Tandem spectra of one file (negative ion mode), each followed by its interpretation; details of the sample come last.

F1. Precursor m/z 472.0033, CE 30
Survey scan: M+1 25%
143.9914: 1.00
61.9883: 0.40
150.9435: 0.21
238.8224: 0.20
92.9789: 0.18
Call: Probably not a sample metabolite as such: salt cluster ion, C10H15NO13Na5-. This scan alone may not settle the call. It comes off at 1447 s.

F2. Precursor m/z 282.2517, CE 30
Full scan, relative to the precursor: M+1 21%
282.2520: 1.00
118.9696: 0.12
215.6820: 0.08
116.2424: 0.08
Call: Ion formula probably C18H33O2-. The selected precursor is its M+1 isotope peak. It comes off at 1447 s.

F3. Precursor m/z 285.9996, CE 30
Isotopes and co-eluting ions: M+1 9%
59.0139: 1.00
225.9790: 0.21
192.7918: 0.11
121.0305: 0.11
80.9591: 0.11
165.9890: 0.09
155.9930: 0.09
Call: Precursor loses C2H4O2 to 225.9790. It comes off at 1447 s.

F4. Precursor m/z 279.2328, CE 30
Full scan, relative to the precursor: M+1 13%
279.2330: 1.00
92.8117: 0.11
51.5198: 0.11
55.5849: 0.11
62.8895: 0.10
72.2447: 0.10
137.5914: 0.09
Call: The ion is C18H31O2-. This scan alone may not settle the call. It comes off at 1447 s.

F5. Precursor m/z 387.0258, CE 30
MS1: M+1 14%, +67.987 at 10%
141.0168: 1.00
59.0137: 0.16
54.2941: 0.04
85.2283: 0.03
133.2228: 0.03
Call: Probably not a sample metabolite as such: salt cluster ion, C10H15O10Na4-. It comes off at 1448 s.

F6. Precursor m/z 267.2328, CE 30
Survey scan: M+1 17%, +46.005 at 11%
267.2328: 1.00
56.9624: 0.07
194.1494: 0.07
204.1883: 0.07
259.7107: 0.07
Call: Ion formula probably C17H31O2-. This scan alone may not settle the call. It comes off at 1448 s.

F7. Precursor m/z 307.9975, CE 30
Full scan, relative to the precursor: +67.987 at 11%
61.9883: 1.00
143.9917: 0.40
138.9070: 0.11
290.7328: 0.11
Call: Probably not a sample metabolite as such: salt cluster ion, C6H9NO9Na3-. It comes off at 1448 s.

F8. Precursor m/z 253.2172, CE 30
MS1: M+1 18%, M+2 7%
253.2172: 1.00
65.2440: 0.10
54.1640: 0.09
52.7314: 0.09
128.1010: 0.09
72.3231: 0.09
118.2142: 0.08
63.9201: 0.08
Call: Ion formula probably C16H29O2-. This scan alone may not settle the call. It comes off at 1449 s.

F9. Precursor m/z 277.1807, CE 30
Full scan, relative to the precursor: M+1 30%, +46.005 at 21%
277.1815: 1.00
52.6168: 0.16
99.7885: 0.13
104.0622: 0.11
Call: Ion formula probably C17H25O3-. This scan alone may not settle the call. It comes off at 1449 s.

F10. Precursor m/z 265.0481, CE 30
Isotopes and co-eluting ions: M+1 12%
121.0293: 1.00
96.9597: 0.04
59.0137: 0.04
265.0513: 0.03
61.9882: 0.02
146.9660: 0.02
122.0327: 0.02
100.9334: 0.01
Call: Ion formula probably C14H8F3O2-. This scan alone may not settle the call. It comes off at 1450 s.
Fragment ions: 265.0513 = precursor | 121.0293 = C7H5O2-
Structure candidates for C14H9F3O2 [M-H]-, most likely first: 18% 4-[4-(trifluoromethyl)phenoxy]benzaldehyde, O=Cc1ccc(Oc2ccc(C(F)(F)F)cc2)cc1 | 82% not listed

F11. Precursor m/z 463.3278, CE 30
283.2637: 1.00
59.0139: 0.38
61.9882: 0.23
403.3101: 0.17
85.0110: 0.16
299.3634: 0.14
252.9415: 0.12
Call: Ion formula probably C24H47O8-. This ion alone may not settle the call. The spectrum may be mixed. It comes off at 1451 s.
Fragment ions: 283.2637 = C18H35O2- | 59.0139 = C2H3O2-

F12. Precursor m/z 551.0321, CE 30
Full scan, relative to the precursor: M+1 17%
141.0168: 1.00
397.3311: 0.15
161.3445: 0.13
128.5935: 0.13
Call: Probably not a sample metabolite as such: salt cluster ion, C14H21O14Na6-. This scan alone may not settle the call. It comes off at 1451 s.

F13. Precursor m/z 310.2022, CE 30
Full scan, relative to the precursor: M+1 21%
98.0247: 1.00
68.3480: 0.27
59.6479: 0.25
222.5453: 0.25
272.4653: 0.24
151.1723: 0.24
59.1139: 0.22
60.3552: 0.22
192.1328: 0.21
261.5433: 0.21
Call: Ion formula probably C17H28NO4-. Some main peaks are unassigned, so the spectrum may be mixed. It comes off at 1452 s.

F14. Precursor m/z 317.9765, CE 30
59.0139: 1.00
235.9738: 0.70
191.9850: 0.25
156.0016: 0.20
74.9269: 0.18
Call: Probably not a sample metabolite as such: salt cluster ion, C6H11NO8PNaK-. This scan alone may not settle the call. It comes off at 1452 s.

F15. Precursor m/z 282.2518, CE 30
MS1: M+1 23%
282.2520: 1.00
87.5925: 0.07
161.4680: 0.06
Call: Ion formula probably C18H33O2-. The selected precursor is its M+1 isotope peak. It comes off at 1453 s.

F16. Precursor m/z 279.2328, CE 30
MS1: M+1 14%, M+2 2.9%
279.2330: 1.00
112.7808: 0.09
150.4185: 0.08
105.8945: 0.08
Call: The ion is C18H31O2-. This scan alone may not settle the call. It comes off at 1453 s.

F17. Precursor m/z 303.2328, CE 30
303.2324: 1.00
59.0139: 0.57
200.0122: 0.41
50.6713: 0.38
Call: The ion is C20H31O2-. This scan alone may not settle the call. The spectrum may be mixed. It comes off at 1453 s.

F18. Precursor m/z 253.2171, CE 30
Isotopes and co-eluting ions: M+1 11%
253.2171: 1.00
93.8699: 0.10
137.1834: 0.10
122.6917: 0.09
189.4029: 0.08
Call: The ion is C16H29O2-. This scan alone may not settle the call. It comes off at 1454 s.

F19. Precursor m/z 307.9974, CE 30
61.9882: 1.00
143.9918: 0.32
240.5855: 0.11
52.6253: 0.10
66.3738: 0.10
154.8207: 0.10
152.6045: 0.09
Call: Probably not a sample metabolite as such: salt cluster ion, C6H9NO9Na3-. This scan alone may not settle the call. It comes off at 1454 s.

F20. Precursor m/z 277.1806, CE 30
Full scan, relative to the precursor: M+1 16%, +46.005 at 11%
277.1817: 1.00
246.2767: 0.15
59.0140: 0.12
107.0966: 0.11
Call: Ion formula probably C17H25O3-. It comes off at 1455 s.

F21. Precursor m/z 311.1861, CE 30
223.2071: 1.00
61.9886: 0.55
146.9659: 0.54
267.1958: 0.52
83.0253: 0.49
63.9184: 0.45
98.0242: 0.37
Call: Ion formula probably C17H27O5-. This scan alone may not settle the call. The spectrum may be mixed. It comes off at 1455 s.

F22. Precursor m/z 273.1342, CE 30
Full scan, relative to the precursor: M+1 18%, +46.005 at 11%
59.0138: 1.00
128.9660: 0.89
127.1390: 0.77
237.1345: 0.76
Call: Ion formula probably C13H21O6-. It comes off at 1455 s.

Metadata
Organism or sample type: Caenorhabditis elegans
Acquired on: Thermo Orbitrap ID-X Tribrid
Method: negative mode lipidomics, C18
Genotype: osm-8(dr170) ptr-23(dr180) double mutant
Time: day 1 adult
Material: whole worms (day 1 adults)
Medium: NGM plates with OP50, 51 mM NaCl
This injection: sample source: C.Elegans tissue
Data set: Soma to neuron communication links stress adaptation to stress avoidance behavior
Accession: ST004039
